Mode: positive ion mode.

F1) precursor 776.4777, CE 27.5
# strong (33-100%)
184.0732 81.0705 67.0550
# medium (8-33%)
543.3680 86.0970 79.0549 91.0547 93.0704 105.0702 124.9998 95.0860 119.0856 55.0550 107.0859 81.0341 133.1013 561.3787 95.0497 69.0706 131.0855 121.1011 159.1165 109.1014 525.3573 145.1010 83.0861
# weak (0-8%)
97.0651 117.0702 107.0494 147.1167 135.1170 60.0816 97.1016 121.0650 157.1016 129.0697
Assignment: Small ions: 157.1016 C12H13+, 147.1167 C11H15+, 135.1170 C10H15+, 133.1013 C10H13+, 131.0855 C10H11+, 121.1011 C9H13+, 121.0650 C8H9O+, 119.0856 C9H11+, 117.0702 C9H9+, 109.1014 C8H13+, 107.0859 C8H11+, 107.0494 C7H7O+, 105.0702 C8H9+, 97.1016 C7H13+, 97.0651 C6H9O+, 95.0860 C7H11+, 95.0497 C6H7O+, 93.0704 C7H9+, 91.0547 C7H7+, 86.0970 C5H12N+, 83.0861 C6H11+, 81.0705 C6H9+, 81.0341 C5H5O+, 79.0549 C6H7+, 69.0706 C5H9+.

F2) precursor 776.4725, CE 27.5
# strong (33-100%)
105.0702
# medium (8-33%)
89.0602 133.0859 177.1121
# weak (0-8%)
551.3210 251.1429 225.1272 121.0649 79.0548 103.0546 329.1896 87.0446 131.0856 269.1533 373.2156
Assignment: Small ions: 133.0859 C6H13O3+, 121.0649 C8H9O+, 105.0702 C8H9+, 103.0546 C8H7+, 89.0602 C4H9O2+, 79.0548 C6H7+.

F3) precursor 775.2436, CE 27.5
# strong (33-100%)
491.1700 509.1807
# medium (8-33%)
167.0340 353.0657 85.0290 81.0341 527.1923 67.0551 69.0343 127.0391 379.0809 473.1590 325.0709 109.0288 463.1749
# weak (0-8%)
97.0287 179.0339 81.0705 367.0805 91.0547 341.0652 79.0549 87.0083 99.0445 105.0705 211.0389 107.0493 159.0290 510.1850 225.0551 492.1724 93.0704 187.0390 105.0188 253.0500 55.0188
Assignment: Small ions: 127.0391 C6H7O3+, 109.0288 C6H5O2+, 97.0287 C5H5O2+, 91.0547 C7H7+, 87.0083 C3H3O3+, 85.0290 C4H5O2+, 81.0705 C6H9+, 81.0341 C5H5O+, 79.0549 C6H7+.

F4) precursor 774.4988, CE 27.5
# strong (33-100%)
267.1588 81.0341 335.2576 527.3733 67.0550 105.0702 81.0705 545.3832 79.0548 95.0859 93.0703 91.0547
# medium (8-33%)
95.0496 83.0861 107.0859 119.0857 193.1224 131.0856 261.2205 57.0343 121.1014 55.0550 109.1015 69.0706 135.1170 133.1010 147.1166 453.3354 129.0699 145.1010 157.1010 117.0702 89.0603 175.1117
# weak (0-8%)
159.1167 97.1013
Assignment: Small ions: 135.1170 C10H15+, 133.1010 C10H13+, 131.0856 C10H11+, 129.0699 C10H9+, 121.1014 C9H13+, 119.0857 C9H11+, 117.0702 C9H9+, 109.1015 C8H13+, 107.0859 C8H11+, 105.0702 C8H9+, 97.1013 C7H13+, 95.0859 C7H11+, 95.0496 C6H7O+, 93.0703 C7H9+, 91.0547 C7H7+, 89.0603 C4H9O2+, 83.0861 C6H11+, 81.0705 C6H9+, 81.0341 C5H5O+, 79.0548 C6H7+, 69.0706 C5H9+.

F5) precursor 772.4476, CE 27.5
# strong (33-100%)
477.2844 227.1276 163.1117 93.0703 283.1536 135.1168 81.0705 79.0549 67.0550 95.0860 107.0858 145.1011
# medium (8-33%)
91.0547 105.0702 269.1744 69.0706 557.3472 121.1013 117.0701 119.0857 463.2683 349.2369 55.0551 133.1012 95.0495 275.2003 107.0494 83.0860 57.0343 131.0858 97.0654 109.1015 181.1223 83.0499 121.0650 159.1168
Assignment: Ion C39H66NO14+, likely [M+NH4]+ of C39H62O14; structure open.
Peak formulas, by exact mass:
- 55.0551 = C4H7+
- 57.0343 = C3H5O+
- 67.0550 = C5H7+
- 69.0706 = C5H9+
- 79.0549 = C6H7+
- 81.0705 = C6H9+
- 83.0499 = C5H7O+
- 83.0860 = C6H11+
- 91.0547 = C7H7+
- 93.0703 = C7H9+
- 95.0495 = C6H7O+
- 95.0860 = C7H11+
- 97.0654 = C6H9O+
- 105.0702 = C8H9+
- 107.0494 = C7H7O+
- 107.0858 = C8H11+
- 109.1015 = C8H13+
- 117.0701 = C9H9+
- 119.0857 = C9H11+
- 121.0650 = C8H9O+
- 121.1013 = C9H13+
- 131.0858 = C10H11+
- 133.1012 = C10H13+
- 135.1168 = C10H15+
- 145.1011 = C11H13+
- 159.1168 = C12H15+
- 163.1117 = C11H15O+
- 181.1223 = C11H17O2+
- 227.1276 = C12H19O4+

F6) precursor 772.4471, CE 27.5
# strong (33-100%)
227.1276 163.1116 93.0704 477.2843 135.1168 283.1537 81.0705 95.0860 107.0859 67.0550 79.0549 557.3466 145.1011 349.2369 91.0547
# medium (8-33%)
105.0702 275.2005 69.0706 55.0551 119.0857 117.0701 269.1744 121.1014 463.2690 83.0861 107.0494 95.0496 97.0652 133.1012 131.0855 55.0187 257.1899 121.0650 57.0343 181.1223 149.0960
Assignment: Ion C39H66NO14+, likely [M+NH4]+ of C39H62O14; structure open.
Peak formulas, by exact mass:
- 55.0187 = C3H3O+
- 55.0551 = C4H7+
- 57.0343 = C3H5O+
- 67.0550 = C5H7+
- 69.0706 = C5H9+
- 79.0549 = C6H7+
- 81.0705 = C6H9+
- 83.0861 = C6H11+
- 91.0547 = C7H7+
- 93.0704 = C7H9+
- 95.0496 = C6H7O+
- 95.0860 = C7H11+
- 97.0652 = C6H9O+
- 105.0702 = C8H9+
- 107.0494 = C7H7O+
- 107.0859 = C8H11+
- 117.0701 = C9H9+
- 119.0857 = C9H11+
- 121.0650 = C8H9O+
- 121.1014 = C9H13+
- 131.0855 = C10H11+
- 133.1012 = C10H13+
- 135.1168 = C10H15+
- 145.1011 = C11H13+
- 149.0960 = C10H13O+
- 163.1116 = C11H15O+
- 181.1223 = C11H17O2+
- 227.1276 = C12H19O4+
- 257.1899 = C18H25O+
- 275.2005 = C18H27O2+
- 463.2690 = C26H39O7+

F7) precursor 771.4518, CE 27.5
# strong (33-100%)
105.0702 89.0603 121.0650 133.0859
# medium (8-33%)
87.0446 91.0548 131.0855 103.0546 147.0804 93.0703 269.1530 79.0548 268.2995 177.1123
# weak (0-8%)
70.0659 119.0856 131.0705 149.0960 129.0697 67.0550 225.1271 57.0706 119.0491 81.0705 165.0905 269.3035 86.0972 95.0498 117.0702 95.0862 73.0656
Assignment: Best ion formula, uncertain: C40H67O14+.
Peak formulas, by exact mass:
- 57.0706 = C4H9+
- 67.0550 = C5H7+
- 79.0548 = C6H7+
- 87.0446 = C4H7O2+
- 89.0603 = C4H9O2+
- 91.0548 = C7H7+
- 93.0703 = C7H9+
- 103.0546 = C8H7+
- 105.0702 = C8H9+
- 119.0491 = C8H7O+
- 119.0856 = C9H11+
- 121.0650 = C8H9O+
- 129.0697 = C10H9+
- 131.0705 = C6H11O3+
- 131.0855 = C10H11+
- 133.0859 = C6H13O3+
- 147.0804 = C10H11O+
- 149.0960 = C10H13O+
- 177.1123 = C8H17O4+
- 225.1271 = C16H17O+

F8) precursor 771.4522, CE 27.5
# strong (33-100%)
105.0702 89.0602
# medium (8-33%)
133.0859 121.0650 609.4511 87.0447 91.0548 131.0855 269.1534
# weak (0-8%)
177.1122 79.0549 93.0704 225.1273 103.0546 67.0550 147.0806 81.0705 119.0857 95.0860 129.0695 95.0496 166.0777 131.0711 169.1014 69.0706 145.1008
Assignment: Best ion formula, uncertain: C40H67O14+.
Peak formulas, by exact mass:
- 67.0550 = C5H7+
- 79.0549 = C6H7+
- 81.0705 = C6H9+
- 87.0447 = C4H7O2+
- 89.0602 = C4H9O2+
- 91.0548 = C7H7+
- 93.0704 = C7H9+
- 95.0496 = C6H7O+
- 95.0860 = C7H11+
- 103.0546 = C8H7+
- 105.0702 = C8H9+
- 119.0857 = C9H11+
- 121.0650 = C8H9O+
- 129.0695 = C10H9+
- 131.0855 = C10H11+
- 133.0859 = C6H13O3+
- 147.0806 = C10H11O+
- 177.1122 = C8H17O4+
- 225.1273 = C16H17O+
- 269.1534 = C18H21O2+

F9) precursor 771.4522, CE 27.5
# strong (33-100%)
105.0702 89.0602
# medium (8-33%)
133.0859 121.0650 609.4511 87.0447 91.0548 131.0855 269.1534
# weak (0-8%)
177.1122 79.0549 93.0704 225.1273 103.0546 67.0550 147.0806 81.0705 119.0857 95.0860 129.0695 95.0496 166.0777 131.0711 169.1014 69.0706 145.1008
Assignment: Best ion formula, uncertain: C40H67O14+.
Peak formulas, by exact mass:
- 67.0550 = C5H7+
- 79.0549 = C6H7+
- 81.0705 = C6H9+
- 87.0447 = C4H7O2+
- 89.0602 = C4H9O2+
- 91.0548 = C7H7+
- 93.0704 = C7H9+
- 95.0496 = C6H7O+
- 95.0860 = C7H11+
- 103.0546 = C8H7+
- 105.0702 = C8H9+
- 119.0857 = C9H11+
- 121.0650 = C8H9O+
- 129.0695 = C10H9+
- 131.0855 = C10H11+
- 133.0859 = C6H13O3+
- 147.0806 = C10H11O+
- 177.1122 = C8H17O4+
- 225.1273 = C16H17O+
- 269.1534 = C18H21O2+

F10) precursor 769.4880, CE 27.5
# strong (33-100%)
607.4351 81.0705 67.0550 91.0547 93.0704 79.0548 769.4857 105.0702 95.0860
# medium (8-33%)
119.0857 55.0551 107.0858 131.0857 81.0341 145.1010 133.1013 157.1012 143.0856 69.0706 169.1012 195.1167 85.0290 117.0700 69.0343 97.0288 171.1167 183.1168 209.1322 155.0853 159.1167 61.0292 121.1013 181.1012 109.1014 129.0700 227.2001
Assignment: Small ions: 169.1012 C13H13+, 157.1012 C12H13+, 143.0856 C11H11+, 133.1013 C10H13+, 131.0857 C10H11+, 129.0700 C10H9+, 121.1013 C9H13+, 119.0857 C9H11+, 117.0700 C9H9+, 109.1014 C8H13+, 107.0858 C8H11+, 105.0702 C8H9+, 97.0288 C5H5O2+, 95.0860 C7H11+, 93.0704 C7H9+, 91.0547 C7H7+, 85.0290 C4H5O2+, 81.0705 C6H9+, 81.0341 C5H5O+, 79.0548 C6H7+.

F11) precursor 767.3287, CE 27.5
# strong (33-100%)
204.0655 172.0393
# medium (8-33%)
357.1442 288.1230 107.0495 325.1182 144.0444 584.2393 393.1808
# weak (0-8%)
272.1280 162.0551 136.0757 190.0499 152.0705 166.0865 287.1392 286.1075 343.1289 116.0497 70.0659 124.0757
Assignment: Small ions: 144.0444 C9H6NO+, 136.0757 C8H10NO+, 107.0495 C7H7O+.

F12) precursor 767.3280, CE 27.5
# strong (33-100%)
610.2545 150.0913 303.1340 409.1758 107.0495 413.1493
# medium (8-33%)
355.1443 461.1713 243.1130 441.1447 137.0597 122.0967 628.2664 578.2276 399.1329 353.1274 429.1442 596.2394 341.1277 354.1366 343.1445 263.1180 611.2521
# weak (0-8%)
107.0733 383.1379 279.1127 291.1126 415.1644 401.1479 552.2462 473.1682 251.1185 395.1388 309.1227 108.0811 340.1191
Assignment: Small ions: 150.0913 C9H12NO+, 122.0967 C8H12N+, 108.0811 C7H10N+, 107.0495 C7H7O+.

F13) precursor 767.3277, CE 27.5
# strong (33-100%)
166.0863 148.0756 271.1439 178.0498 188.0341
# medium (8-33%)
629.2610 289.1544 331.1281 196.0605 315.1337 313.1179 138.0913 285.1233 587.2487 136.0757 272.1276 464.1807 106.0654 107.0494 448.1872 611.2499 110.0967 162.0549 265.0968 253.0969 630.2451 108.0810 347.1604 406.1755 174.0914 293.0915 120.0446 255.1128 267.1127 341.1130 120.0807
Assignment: Small ions: 174.0914 C11H12NO+, 148.0756 C9H10NO+, 138.0913 C8H12NO+, 136.0757 C8H10NO+, 120.0807 C8H10N+, 110.0967 C7H12N+, 108.0810 C7H10N+, 107.0494 C7H7O+, 106.0654 C7H8N+.

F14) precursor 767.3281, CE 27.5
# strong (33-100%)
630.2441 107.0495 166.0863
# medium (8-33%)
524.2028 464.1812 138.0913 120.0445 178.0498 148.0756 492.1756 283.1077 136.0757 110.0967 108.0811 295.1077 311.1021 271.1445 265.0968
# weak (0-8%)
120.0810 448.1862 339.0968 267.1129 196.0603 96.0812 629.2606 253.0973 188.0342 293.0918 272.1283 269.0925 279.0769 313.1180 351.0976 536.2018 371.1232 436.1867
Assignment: Small ions: 148.0756 C9H10NO+, 138.0913 C8H12NO+, 136.0757 C8H10NO+, 120.0810 C8H10N+, 110.0967 C7H12N+, 108.0811 C7H10N+, 107.0495 C7H7O+, 96.0812 C6H10N+.

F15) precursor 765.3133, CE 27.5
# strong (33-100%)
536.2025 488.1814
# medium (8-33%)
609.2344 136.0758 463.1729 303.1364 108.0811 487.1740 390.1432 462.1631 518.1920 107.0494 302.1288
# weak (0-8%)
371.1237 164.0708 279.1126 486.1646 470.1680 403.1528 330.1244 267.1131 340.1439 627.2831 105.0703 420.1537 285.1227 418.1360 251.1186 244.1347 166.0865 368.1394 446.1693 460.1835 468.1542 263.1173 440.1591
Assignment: Small ions: 136.0758 C8H10NO+, 108.0811 C7H10N+, 107.0494 C7H7O+, 105.0703 C8H9+.

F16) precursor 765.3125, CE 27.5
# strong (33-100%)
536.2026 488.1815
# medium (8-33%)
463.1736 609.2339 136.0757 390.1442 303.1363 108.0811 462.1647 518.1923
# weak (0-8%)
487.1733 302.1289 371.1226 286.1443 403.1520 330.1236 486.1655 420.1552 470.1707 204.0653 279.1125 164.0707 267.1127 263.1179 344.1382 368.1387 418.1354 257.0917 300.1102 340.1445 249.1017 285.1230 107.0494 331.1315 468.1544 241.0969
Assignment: Small ions: 136.0757 C8H10NO+, 108.0811 C7H10N+.

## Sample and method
Organism listed for the study: Cucurbita moschata
Acquired on: Q Exactive
Data set: Reference metabolome of Cucurbita moschata, several tissues, redundant spectra removed
